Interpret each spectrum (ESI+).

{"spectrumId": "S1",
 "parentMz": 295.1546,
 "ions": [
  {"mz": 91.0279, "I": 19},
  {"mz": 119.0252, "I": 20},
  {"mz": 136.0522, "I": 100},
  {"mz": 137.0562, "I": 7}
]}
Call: Tentative formulas, best first: C16H23O5+, score 0.26. tR 93 s.

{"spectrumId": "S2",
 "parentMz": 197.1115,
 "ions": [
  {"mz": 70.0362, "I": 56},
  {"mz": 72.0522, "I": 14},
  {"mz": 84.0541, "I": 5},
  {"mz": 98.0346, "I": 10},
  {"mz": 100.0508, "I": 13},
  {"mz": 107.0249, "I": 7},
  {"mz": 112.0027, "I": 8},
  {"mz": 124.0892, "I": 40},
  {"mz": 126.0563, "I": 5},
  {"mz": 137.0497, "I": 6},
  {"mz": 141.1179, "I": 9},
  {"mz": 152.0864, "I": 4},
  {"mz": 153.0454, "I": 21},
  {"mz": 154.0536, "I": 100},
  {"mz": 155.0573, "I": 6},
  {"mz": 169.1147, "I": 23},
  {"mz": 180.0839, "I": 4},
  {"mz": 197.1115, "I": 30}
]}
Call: Small ions: 100.0508 C3H6N3O+. tR 91 s.

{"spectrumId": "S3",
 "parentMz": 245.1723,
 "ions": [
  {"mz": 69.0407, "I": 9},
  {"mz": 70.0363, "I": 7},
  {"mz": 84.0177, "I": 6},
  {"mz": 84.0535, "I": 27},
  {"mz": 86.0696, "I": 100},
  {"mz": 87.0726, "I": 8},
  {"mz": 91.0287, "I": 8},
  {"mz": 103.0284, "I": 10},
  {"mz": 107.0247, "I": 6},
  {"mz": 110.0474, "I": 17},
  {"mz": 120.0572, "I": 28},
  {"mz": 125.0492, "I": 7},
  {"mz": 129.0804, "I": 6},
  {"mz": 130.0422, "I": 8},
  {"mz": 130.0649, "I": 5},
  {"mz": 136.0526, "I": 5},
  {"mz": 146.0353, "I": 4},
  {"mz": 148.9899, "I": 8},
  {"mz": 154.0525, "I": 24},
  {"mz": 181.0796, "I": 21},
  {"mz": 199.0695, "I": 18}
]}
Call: Not annotated. tR 90 s.

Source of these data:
Species named by the depositors: Skin microbe isolates
Instrument: impact HD
Study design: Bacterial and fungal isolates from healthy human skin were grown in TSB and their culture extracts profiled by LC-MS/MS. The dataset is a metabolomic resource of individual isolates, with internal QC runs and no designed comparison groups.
Medium: TSB
Setting: human skin isolate
Material: culture extract of skin isolate
Extract: SPE HLB, 100% MeOH elution
Data set: Human Skin Microbiome Isolates
